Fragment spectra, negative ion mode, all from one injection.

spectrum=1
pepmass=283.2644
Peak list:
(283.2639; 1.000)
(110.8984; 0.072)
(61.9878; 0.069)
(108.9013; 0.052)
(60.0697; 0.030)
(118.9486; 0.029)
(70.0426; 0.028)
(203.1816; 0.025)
Ion formula probably C18H35O2-. tR 0.0 min. CE 35.

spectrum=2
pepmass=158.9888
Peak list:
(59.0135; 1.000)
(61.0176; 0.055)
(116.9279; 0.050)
Tentative formulas, best first: C3H8ClO3S- (score 0.10, explains 48%). tR 0.1 min. CE 35.

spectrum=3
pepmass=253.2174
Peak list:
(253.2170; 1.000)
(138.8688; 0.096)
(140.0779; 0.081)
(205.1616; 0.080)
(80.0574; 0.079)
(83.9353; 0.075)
Ion formula probably C16H29O2-. tR 0.1 min. CE 35.

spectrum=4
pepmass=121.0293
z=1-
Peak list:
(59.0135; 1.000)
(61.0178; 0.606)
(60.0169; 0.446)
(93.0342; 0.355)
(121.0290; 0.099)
C7H5O2-; most likely C7H6O2 as [M-H]-. No structure assigned. tR 0.1 min. CE 35.

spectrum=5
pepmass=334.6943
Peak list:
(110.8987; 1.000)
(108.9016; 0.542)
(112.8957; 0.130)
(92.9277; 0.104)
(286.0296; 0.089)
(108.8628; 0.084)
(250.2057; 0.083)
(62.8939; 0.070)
Reads as inorganic or metal-containing ion. tR 0.1 min. CE 35.

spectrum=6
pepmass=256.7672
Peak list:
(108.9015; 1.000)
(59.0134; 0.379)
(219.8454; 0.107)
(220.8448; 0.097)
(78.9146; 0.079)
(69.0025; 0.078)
Reads as inorganic or metal-containing ion. The spectrum may be mixed. tR 0.1 min. CE 35.

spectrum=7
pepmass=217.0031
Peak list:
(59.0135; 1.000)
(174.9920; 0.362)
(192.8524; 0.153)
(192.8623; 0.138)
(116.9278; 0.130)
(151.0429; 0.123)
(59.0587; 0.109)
Mass differences fit C2H2O to 174.9920. tR 0.1 min. CE 35.

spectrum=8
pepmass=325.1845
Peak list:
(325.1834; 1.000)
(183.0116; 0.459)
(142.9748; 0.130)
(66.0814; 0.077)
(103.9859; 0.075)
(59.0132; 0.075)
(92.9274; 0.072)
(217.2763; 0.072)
Assigned ions: 183.0116 C8H7O3S-, 59.0132 C2H3O2-. Ion formula probably C18H29O3S-. tR 0.1 min. CE 35.
Chance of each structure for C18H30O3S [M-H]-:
Dodecylbenzenesulfonic acid, CCCCCCCCCCCCc1ccc(S(=O)(=O)O)cc1 0.28
2-dodecylbenzenesulfonic acid, CCCCCCCCCCCCc1ccccc1S(=O)(=O)O 0.05
4-dodecan-3-ylbenzenesulfonic acid, CCCCCCCCCC(CC)c1ccc(S(=O)(=O)O)cc1 0.04
not listed 0.63

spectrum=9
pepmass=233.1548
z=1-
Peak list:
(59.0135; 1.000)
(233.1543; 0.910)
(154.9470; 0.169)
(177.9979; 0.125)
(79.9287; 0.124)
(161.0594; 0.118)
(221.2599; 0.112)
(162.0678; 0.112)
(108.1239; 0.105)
Ion formula C15H21O2-; adduct and structure open. A better scan would help confirm this. tR 0.1 min. CE 35.

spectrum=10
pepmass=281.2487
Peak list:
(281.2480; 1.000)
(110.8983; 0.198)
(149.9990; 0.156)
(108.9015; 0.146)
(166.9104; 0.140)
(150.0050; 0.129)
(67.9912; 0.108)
Ion formula probably C18H33O2-. A better scan would help confirm this. tR 0.1 min. CE 35.

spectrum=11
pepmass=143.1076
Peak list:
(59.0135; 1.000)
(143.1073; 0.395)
C8H15O2-; most likely C8H16O2 as [M-H]-. No structure assigned. tR 0.1 min. CE 35.
Chance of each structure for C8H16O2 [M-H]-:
Hexyl acetate, CCCCCCOC(C)=O 0.25
not listed 0.75

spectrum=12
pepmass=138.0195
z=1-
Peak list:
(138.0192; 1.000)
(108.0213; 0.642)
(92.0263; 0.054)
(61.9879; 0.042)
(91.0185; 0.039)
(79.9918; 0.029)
C6H4NO3-; most likely C6H5NO3 as [M-H]-. No structure assigned. tR 0.1 min. CE 35.

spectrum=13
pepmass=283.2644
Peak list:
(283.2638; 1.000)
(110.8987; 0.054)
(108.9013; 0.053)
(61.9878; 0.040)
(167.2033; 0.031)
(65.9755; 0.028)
Ion formula probably C18H35O2-. tR 0.1 min. CE 35.

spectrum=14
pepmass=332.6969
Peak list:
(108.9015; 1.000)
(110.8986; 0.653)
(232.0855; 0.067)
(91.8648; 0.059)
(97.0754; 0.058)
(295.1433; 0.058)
Reads as inorganic or metal-containing ion. A better scan would help confirm this. tR 0.2 min. CE 35.

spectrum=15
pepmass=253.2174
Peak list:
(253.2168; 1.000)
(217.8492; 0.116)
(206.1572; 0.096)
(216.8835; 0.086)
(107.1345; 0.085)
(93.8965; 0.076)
Ion formula probably C16H29O2-. tR 0.2 min. CE 35.

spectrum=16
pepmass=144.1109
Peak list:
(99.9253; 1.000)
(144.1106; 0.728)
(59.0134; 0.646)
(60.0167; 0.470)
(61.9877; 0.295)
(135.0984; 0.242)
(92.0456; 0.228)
Ion formula probably C8H15O2-. The selected precursor is its M+1 isotope peak. tR 0.2 min. CE 35.

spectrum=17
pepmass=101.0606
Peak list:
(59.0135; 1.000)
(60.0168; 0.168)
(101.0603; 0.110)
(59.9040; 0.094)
Ion formula probably C5H9O2-. tR 0.2 min. CE 35.

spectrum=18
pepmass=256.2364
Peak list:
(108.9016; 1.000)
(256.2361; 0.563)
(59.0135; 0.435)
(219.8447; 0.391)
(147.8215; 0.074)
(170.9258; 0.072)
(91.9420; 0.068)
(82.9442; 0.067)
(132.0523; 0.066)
Ion formula C16H31O2-; adduct and structure open. The selected precursor is its M+1 isotope peak. The spectrum may be mixed. tR 0.2 min. CE 35.

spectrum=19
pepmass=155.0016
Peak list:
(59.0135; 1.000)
Tentative formulas, best first: C3H7O5S- (score 0.52, explains 79%). The first would be C3H8O5S as [M-H]-. tR 0.2 min. CE 35.

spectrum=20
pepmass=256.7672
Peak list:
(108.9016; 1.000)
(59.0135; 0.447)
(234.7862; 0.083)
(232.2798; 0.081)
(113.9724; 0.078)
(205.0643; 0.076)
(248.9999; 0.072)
Reads as inorganic or metal-containing ion. A better scan would help confirm this. The spectrum may be mixed. tR 0.2 min. CE 35.

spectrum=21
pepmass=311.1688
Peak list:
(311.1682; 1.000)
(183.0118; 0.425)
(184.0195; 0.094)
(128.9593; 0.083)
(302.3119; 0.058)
Ion formula probably C17H27O3S-. tR 0.2 min. CE 35.
Chance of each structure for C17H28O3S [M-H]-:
4-undecan-3-ylbenzenesulfonic acid, CCCCCCCCC(CC)c1ccc(S(=O)(=O)O)cc1 0.18
4-undecylbenzenesulfonic acid, CCCCCCCCCCCc1ccc(S(=O)(=O)O)cc1 0.08
C11-LAS, CCCCCCC(CCCC)c1ccc(S(=O)(=O)O)cc1 0.06
4-undecan-2-ylbenzenesulfonic acid, CCCCCCCCCC(C)c1ccc(S(=O)(=O)O)cc1 0.03
not listed 0.65

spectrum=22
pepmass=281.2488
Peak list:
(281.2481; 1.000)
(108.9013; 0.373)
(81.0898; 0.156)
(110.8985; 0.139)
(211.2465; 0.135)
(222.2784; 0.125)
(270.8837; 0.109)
Ion formula probably C18H33O2-. Some main peaks are unassigned, so the spectrum may be mixed. tR 0.2 min. CE 35.

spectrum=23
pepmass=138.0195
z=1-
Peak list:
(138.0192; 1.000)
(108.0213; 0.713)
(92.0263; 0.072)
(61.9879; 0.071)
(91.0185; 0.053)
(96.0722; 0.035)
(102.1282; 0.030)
C6H4NO3-; most likely C6H5NO3 as [M-H]-. No structure assigned. tR 0.2 min. CE 35.

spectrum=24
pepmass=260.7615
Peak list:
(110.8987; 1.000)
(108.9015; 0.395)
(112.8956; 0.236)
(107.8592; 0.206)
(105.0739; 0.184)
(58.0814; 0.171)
Reads as inorganic or metal-containing ion. A better scan would help confirm this. tR 0.2 min. CE 35.

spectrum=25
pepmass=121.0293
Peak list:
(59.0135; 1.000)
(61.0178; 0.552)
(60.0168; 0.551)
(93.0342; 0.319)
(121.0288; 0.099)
C7H5O2-; most likely C7H6O2 as [M-H]-. No structure assigned. tR 0.2 min. CE 35.

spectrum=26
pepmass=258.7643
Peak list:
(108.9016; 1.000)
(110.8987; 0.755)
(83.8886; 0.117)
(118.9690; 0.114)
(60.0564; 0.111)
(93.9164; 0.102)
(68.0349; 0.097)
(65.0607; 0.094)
Reads as inorganic or metal-containing ion. tR 0.2 min. CE 35.

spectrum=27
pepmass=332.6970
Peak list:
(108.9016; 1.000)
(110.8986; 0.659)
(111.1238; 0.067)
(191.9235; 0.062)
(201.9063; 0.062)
Reads as inorganic or metal-containing ion. A better scan would help confirm this. tR 0.2 min. CE 35.

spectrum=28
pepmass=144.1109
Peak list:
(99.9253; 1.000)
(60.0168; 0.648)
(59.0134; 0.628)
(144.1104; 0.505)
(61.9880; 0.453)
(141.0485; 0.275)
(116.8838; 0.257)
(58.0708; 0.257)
Ion formula C8H15O2-; adduct and structure open. The selected precursor is its M+1 isotope peak. tR 0.2 min. CE 35.

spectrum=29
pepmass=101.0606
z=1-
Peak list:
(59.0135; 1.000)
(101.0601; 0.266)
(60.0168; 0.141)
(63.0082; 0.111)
C5H9O2-; most likely C5H10O2 as [M-H]-. No structure assigned. A better scan would help confirm this. tR 0.2 min. CE 35.

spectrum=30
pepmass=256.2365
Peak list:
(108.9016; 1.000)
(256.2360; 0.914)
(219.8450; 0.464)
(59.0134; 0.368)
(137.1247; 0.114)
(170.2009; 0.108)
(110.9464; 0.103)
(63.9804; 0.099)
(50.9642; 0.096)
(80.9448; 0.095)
Ion formula C16H31O2-; adduct and structure open. The selected precursor is its M+1 isotope peak. The spectrum may be mixed. tR 0.2 min. CE 35.

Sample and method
Organism: Vibrio cholerae
MS platform: Thermo Fusion Orbitrap
Study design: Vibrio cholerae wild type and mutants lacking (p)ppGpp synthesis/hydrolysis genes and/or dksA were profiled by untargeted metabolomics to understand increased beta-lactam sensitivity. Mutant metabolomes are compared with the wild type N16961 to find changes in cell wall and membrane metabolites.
Method: hilic neg
Strain: N16961 background
Material: bacterial cells
Sample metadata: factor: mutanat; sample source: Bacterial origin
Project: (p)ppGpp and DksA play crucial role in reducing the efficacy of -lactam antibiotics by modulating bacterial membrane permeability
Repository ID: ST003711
